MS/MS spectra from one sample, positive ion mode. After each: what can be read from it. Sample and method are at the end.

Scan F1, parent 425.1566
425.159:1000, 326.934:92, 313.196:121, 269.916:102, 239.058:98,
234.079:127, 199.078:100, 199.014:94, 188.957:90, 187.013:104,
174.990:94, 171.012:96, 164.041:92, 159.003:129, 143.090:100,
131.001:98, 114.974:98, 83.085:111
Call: Ion formula probably C22H26NaO7+. Another ion of the same compound would help confirm this. Observed at 7.1 min.

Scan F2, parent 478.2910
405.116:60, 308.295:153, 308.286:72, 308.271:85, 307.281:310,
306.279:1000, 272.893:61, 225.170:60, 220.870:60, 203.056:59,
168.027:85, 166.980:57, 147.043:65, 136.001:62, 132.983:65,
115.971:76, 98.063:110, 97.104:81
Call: Tentatively GP-NAE 18:2, CCCCCC=CCC=CCCCCCCCC(=O)NCCOP(=O)(O)OCC(O)CO or a related isomer (C23H44NO7P, [M+H]+). (p = 0.50). Observed at 8.4 min.
Fragment ions: 308.295 C20H38NO+; 306.279 C20H36NO+; 147.043 C9H7O2+
Structure candidates for C23H44NO7P [M+H]+, most likely first: GP-NAE 18:2, CCCCCC=CCC=CCCCCCCCC(=O)NCCOP(=O)(O)OCC(O)CO: 0.40; CCCCCC=CCC=CCCCCCCCC(=O)C(CN)OP(=O)(O)OCC(O)CO: 0.09; none of these: 0.51

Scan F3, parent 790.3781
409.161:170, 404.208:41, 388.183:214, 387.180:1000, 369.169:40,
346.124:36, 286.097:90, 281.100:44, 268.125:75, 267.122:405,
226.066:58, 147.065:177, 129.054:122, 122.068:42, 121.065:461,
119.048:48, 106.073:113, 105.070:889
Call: Ion formula probably C44H56NO12+. Another ion of the same compound would help confirm this. (p = 0.69). Observed at 7.4 min.
Fragment ions: 404.208 C22H30NO6+; 387.180 C22H27O6+; 369.169 C22H25O5+; 281.100 C14H17O6+; 267.122 C14H19O5+; 147.065 C6H11O4+; 129.054 C6H9O3+; 121.065 C8H9O+; 119.048 C8H7O+; 105.070 C8H9+

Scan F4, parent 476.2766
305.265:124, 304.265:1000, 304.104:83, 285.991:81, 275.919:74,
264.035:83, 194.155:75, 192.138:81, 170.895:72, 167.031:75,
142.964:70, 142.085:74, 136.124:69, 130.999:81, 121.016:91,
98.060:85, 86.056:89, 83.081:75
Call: Ion formula probably C23H43NO7P+. (p = 0.79). Observed at 8.0 min.
Fragment ions: 304.265 C20H34NO+; 194.155 C12H20NO+; 192.138 C12H18NO+; 142.085 C7H12NO2+; 98.060 C5H8NO+
Structure candidates for C23H42NO7P [M+H]+, most likely first: GP-NAE 18:3, CCC=CCC=CCC=CCCCCCCCC(=O)NCCOP(=O)(O)OCC(O)CO: 0.37; none of these: 0.63

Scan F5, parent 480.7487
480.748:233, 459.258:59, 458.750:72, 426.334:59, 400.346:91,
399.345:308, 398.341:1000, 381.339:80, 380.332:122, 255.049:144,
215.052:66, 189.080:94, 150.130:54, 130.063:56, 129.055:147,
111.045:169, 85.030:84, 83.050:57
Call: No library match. No confident formula. Fragments with one fitting formula: 129.055 C6H9O3+, 111.045 C6H7O2+. Observed at 6.0 min.

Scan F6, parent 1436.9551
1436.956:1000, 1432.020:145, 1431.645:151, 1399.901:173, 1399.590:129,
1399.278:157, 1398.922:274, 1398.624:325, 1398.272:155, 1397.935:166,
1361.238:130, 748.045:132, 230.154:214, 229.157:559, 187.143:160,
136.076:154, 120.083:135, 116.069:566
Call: Ion formula probably C79H140NO17P2+. Observed at 6.7 min.

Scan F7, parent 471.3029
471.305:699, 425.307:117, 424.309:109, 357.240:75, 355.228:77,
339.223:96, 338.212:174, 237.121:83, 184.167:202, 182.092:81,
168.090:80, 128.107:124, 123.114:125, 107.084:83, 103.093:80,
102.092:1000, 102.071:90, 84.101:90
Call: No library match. No confident formula. Fragments with one fitting formula: 102.092 C5H12NO+. Observed at 6.5 min.

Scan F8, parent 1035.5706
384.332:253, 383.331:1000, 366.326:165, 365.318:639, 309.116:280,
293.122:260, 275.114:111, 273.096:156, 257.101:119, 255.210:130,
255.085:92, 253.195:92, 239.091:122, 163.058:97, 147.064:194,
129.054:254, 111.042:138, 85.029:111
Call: C51H87O21+; most likely C51H86O21 as [M+H]+. No structure assigned. (p = 0.85). Observed at 6.0 min.
Fragment ions: 383.331 C27H43O+; 366.326 C27H42+•; 365.318 C27H41+; 293.122 C12H21O8+; 275.114 C12H19O7+; 273.096 C12H17O7+; 257.101 C12H17O6+; 255.210 C19H27+; 255.085 C12H15O6+; 253.195 C19H25+; 239.091 C12H15O5+; 129.054 C6H9O3+; 85.029 C4H5O2+
Structure candidates for C51H86O21 [M+H]+, most likely first: Spongiosides a, CC(C)CCC(O)C(C)C1C(OC2OC(CO)C(O)C(O)C2O)CC2C3CC=C4CC(OC5OC(CO)C(OC6OC(C)C(O)C(O)C6O)C(O)C5OC5OC(C)C(O)C(O)C5O)CCC4(C)C3CCC21C: 0.16; none of these: 0.84

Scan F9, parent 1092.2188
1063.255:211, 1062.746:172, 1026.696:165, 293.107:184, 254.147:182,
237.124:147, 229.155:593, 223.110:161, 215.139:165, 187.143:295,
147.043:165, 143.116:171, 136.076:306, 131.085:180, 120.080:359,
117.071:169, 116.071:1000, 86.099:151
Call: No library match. No confident formula. Fragments with one fitting formula: 136.076 C8H10NO+, 131.085 C10H11+, 117.071 C9H9+, 116.071 C5H10NO2+. Observed at 6.6 min.

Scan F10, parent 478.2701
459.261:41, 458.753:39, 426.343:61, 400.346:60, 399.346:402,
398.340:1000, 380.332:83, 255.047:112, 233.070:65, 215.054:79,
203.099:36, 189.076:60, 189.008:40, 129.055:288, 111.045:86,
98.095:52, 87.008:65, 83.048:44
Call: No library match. No confident formula. Fragments with one fitting formula: 129.055 C6H9O3+, 111.045 C6H7O2+, 87.008 C3H3O3+. Observed at 6.0 min.

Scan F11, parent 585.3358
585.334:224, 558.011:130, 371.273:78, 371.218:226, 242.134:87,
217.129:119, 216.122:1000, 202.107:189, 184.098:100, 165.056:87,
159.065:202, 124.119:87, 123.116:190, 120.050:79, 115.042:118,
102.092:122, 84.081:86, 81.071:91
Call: Ion formula probably C29H49N2O10+. (p = 0.58). Observed at 7.2 min.
Fragment ions: 585.334 C29H49N2O10+ (precursor); 371.273 C28H35+; 371.218 C18H31N2O6+; 216.122 C10H18NO4+; 202.107 C9H16NO4+; 159.065 C7H11O4+; 123.116 C9H15+; 115.042 C8H5N+•; 102.092 C5H12NO+; 84.081 C5H10N+; 81.071 C6H9+

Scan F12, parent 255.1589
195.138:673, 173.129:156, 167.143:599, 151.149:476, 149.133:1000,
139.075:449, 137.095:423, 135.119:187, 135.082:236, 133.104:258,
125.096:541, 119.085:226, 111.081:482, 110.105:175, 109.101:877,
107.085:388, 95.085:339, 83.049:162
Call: C14H23O4+; most likely C14H22O4 as [M+H]+. No structure assigned. (p = 0.87). Observed at 7.1 min.
Fragment ions: 195.138 C12H19O2+ (C2H4O2 lost); 167.143 C11H19O+ (C3H4O3 lost); 151.149 C11H19+; 149.133 C11H17+; 139.075 C8H11O2+; 137.095 C9H13O+; 125.096 C8H13O+; 119.085 C9H11+; 111.081 C7H11O+; 109.101 C8H13+; 107.085 C8H11+; 95.085 C7H11+; 83.049 C5H7O+

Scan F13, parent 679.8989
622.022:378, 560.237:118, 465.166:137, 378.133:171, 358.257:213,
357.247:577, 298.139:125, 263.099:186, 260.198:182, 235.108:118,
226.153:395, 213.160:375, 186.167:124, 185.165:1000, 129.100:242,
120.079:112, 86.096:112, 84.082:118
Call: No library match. No confident formula. Fragments with one fitting formula: 86.096 C5H12N+. Observed at 6.3 min.

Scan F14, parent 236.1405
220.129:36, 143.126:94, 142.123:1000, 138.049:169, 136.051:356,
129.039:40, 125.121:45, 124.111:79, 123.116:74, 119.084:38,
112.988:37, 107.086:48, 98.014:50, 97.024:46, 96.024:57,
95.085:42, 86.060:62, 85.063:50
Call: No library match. No confident formula. Fragments with one fitting formula: 142.123 C8H16NO+, 86.060 C4H8NO+. Observed at 6.1 min.

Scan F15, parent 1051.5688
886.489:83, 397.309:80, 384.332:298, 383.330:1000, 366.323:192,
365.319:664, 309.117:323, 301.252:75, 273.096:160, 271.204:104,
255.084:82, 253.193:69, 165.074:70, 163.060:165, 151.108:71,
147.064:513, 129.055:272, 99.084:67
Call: C51H87O22+; most likely C51H86O22 as [M+H]+. No structure assigned. (p = 0.85). Observed at 6.0 min.
Fragment ions: 397.309 C27H41O2+; 383.330 C27H43O+; 365.319 C27H41+; 309.117 C12H21O9+; 301.252 C21H33O+; 273.096 C12H17O7+; 271.204 C19H27O+; 163.060 C6H11O5+; 147.064 C6H11O4+; 129.055 C6H9O3+

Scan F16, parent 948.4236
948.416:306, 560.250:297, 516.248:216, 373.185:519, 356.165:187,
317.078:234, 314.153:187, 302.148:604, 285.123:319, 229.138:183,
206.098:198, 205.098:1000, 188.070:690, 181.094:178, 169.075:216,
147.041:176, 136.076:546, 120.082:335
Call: Ion formula probably C49H58N9O11+. (p = 0.72). Observed at 6.2 min.
Fragment ions: 948.416 C49H58N9O11+ (precursor); 285.123 C16H17N2O3+; 205.098 C11H13N2O2+; 188.070 C11H10NO2+; 169.075 C11H9N2+; 136.076 C8H10NO+

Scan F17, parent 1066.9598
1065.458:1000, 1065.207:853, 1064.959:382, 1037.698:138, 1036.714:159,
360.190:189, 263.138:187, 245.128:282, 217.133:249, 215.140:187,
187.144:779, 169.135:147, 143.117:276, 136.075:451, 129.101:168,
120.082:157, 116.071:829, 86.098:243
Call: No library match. No confident formula. Fragments with one fitting formula: 120.082 C8H10N+, 116.071 C5H10NO2+. Observed at 6.3 min.

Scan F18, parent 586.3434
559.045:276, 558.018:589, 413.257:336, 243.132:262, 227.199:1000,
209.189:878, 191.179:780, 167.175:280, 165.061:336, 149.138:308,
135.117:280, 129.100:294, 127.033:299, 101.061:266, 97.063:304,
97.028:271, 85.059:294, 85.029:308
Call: Ion formula probably C26H52NO13+. Observed at 6.2 min.

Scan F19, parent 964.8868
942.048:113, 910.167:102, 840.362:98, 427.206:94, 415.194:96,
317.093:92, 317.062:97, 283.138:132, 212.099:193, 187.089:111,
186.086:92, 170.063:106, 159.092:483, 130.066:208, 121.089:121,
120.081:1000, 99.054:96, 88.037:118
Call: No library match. No confident formula. Fragments with one fitting formula: 130.066 C9H8N+, 120.081 C8H10N+. Observed at 6.5 min.

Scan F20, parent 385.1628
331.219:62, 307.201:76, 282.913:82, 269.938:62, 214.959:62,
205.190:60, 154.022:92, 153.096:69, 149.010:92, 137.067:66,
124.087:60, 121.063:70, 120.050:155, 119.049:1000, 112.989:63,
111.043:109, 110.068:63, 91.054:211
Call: Ion formula probably C22H25O6+. This scan alone may not settle the call. (p = 0.78). Observed at 8.3 min.
Fragment ions: 119.049 C8H7O+; 111.043 C6H7O2+; 91.054 C7H7+
Structure candidates for C22H24O6 [M+H]+, most likely first: Cc1ccc(OCOC2COC3C(OC(=O)c4ccc(C)cc4)COC23)cc1: 0.10; C=C(C)C=CC(=C)C(=O)OC1COC2C(OC(=O)c3ccc(C)cc3)COC12: 0.03; none of these: 0.87

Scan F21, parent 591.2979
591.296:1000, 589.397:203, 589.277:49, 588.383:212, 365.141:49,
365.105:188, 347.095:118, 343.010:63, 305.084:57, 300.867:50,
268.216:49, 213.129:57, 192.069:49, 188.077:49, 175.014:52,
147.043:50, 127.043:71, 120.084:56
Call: Ion formula probably C26H48NaO13+. Another ion of the same compound would help confirm this. Observed at 6.2 min.

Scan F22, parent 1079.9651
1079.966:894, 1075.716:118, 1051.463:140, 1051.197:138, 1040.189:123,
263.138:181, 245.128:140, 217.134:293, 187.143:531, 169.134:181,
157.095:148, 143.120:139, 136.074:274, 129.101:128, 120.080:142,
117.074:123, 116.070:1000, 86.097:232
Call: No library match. No confident formula. Fragments with one fitting formula: 169.134 C9H17N2O+, 116.070 C5H10NO2+, 86.097 C5H12N+. Observed at 6.1 min.

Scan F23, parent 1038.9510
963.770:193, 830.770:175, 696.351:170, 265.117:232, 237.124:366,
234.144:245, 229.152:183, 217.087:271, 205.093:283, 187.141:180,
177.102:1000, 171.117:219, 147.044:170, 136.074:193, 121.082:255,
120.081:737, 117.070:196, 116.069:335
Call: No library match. No confident formula. Fragments with one fitting formula: 171.117 C13H15+, 120.081 C8H10N+, 117.070 C9H9+. Observed at 6.7 min.

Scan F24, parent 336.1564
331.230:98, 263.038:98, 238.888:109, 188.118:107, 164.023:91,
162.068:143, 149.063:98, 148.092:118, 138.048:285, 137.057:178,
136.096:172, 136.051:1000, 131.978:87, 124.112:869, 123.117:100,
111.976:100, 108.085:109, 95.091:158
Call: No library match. No confident formula. Fragments with one fitting formula: 136.096 C5H14NO3+, 124.112 C8H14N+, 123.117 C9H15+. Observed at 7.7 min.

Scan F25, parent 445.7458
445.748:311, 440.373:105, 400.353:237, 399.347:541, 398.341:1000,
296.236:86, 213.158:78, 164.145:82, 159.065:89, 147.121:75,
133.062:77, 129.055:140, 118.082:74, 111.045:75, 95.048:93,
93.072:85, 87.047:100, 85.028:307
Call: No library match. No confident formula. Fragments with one fitting formula: 129.055 C6H9O3+, 85.028 C4H5O2+. Observed at 5.9 min.

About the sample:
Sample origin: Solanum tuberosum
Instrument: maXis Impact
Strain: Purple Majesty
Flesh color: Purple
Treatment: raw (unprocessed)
Material: potato tuber
Method: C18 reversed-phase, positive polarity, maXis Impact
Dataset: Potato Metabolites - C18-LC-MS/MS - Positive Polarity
